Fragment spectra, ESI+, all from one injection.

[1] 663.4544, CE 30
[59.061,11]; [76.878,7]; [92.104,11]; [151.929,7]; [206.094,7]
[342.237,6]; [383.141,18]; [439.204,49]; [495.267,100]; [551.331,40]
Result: Likely Tris(2,4-di-tert-butylphenyl)phosphate, CC(C)(C)c1ccc(OP(=O)(Oc2ccc(C(C)(C)C)cc2C(C)(C)C)Oc2ccc(C(C)(C)C)cc2C(C)(C)C)c(C(C)(C)C)c1 (C42H63O4P, [M+H]+). Class: Organic phosphoric acids and derivatives. (p = 0.76). Observed at 4.5 min.
Possible structures for C42H63O4P [M+H]+ (probability): Tris(2,4-di-tert-butylphenyl)phosphate, CC(C)(C)c1ccc(OP(=O)(Oc2ccc(C(C)(C)C)cc2C(C)(C)C)Oc2ccc(C(C)(C)C)cc2C(C)(C)C)c(C(C)(C)C)c1 0.76 | tris(3,5-ditert-butylphenyl) phosphate, CC(C)(C)c1cc(OP(=O)(Oc2cc(C(C)(C)C)cc(C(C)(C)C)c2)Oc2cc(C(C)(C)C)cc(C(C)(C)C)c2)cc(C(C)(C)C)c1 0.04 | none of these 0.20
Fragment ions: 383.141: C22H24O4P+ | 439.204: C26H32O4P+ | 495.267: C30H40O4P+ | 551.331: C34H48O4P+

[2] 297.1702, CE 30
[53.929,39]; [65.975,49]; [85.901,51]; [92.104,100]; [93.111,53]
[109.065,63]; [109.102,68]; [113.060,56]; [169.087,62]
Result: Ion formula probably C16H25O5+. This ion alone may not settle the call. Much of the strong signal is not assigned to this ion. The spectrum may be mixed. Observed at 4.4 min.

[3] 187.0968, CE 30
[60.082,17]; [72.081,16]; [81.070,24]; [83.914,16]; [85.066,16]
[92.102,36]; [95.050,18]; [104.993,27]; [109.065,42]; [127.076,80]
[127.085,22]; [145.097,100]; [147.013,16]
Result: Composition C9H15O4+; not identified further. This ion alone may not settle the call. The spectrum may be mixed. Observed at 4.5 min.

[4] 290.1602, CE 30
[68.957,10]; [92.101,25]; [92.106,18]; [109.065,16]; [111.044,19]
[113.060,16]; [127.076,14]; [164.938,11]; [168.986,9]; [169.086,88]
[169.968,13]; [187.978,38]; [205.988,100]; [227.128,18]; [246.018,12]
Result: Ion formula probably C13H24NO6+. This spectrum alone may not be enough to confirm it. Much of the strong signal is not assigned to this ion. Observed at 4.4 min.

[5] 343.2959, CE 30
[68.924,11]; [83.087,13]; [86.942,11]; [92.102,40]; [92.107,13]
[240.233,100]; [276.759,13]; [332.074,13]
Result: Composition C22H40NaO+; not identified further. This ion alone may not settle the call. Much of the strong signal is not assigned to this ion. The spectrum may be mixed. Observed at 4.3 min.

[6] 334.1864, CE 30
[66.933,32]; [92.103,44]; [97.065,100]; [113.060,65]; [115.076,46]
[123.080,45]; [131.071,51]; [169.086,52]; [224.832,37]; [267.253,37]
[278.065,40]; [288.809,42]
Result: Ion C15H28NO7+, likely [M+NH4]+ of C15H24O7; structure open. This scan alone may not settle the call. (p = 0.75). Observed at 4.5 min.
Fragment ions: 97.065: C6H9O+ | 113.060: C6H9O2+ | 115.076: C6H11O2+ | 123.080: C8H11O+ | 131.071: C6H11O3+

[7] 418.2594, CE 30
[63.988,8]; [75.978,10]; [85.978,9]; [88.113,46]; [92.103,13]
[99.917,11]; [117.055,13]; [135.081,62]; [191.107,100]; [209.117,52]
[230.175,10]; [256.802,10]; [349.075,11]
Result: Composition C24H36NO5+; not identified further. Class: Benzene and substituted derivatives. This scan alone may not settle the call. (p = 0.98) The spectrum may be mixed. Observed at 4.4 min.
Fragment ions: 117.055: C5H9O3+ | 135.081: C9H11O+ | 191.107: C12H15O2+ | 209.117: C12H17O3+ | 230.175: C12H24NO3+

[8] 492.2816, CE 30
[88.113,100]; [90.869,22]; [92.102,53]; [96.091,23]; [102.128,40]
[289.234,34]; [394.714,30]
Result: [M+H]+ of C30H35F2N3O; best candidate, uncertain: Lidoflazine, Cc1cccc(C)c1NC(=O)CN1CCN(CCCC(c2ccc(F)cc2)c2ccc(F)cc2)CC1. (p = 0.56) The spectrum may be mixed. Observed at 4.4 min.
Fragment ions: 88.113: C5H14N+ | 102.128: C6H16N+ | 289.234: C20H30F+

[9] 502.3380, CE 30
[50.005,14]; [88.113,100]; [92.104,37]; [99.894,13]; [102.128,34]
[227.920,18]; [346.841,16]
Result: Small ions: 102.128 C6H16N+, 88.113 C5H14N+. Formula: undetermined. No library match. The spectrum may be mixed. Observed at 4.5 min.

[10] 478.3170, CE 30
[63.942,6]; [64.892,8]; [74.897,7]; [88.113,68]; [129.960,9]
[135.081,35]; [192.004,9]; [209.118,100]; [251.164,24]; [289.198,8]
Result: Ion formula probably C27H44NO6+. Class: Benzene and substituted derivatives. (p = 0.81) The spectrum may be mixed. Observed at 4.5 min.
Fragment ions: 135.081: C9H11O+ | 209.118: C12H17O3+

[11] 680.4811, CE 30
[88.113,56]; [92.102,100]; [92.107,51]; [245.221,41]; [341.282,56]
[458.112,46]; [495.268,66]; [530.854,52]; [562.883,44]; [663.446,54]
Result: Composition C42H67NO4P+; not identified further. This ion alone may not settle the call. Much of the strong signal is not assigned to this ion. Observed at 4.5 min.

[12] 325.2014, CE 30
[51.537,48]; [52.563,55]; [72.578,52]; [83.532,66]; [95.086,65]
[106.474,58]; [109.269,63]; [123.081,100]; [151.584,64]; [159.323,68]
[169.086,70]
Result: Ion formula probably C18H29O5+. This scan alone may not settle the call. Much of the strong signal is not assigned to this ion. The spectrum may be mixed. Observed at 4.4 min.

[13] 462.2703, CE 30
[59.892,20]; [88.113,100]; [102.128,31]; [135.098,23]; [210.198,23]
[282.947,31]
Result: Small ions: 102.128 C6H16N+, 88.113 C5H14N+. Formula: undetermined. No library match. The spectrum may be mixed. Observed at 4.3 min.

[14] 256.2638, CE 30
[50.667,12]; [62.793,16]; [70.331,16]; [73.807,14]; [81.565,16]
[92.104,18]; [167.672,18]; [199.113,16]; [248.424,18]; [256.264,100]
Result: Ion formula probably C16H34NO+. This scan alone may not settle the call. Much of the strong signal is not assigned to this ion. The spectrum may be mixed. Observed at 4.5 min.

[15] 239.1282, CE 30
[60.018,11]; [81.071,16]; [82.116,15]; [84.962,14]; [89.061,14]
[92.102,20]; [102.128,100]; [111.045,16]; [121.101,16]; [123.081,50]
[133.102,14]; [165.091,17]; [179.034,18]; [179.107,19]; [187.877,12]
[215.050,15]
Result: Composition C13H19O4+; not identified further. Possibly formed in the source. Much of the strong signal is not assigned to this ion. The spectrum may be mixed. Observed at 4.4 min.

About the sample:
Sample origin: Homo sapiens
Instrument: Thermo Q Exactive Orbitrap
Method: positive ion mode, C18 reversed phase
Strain: A375
Extract: methanol
Material: melanoma cells
Sample: chromatography: Reversed phase; Phenomenex Kinetex C18 (30 x 2.1mm,1.7 um)
Project: Ranolazine induced metabolic rewiring improves melanoma responses to targeted therapy and immunotherapy - lipidomics
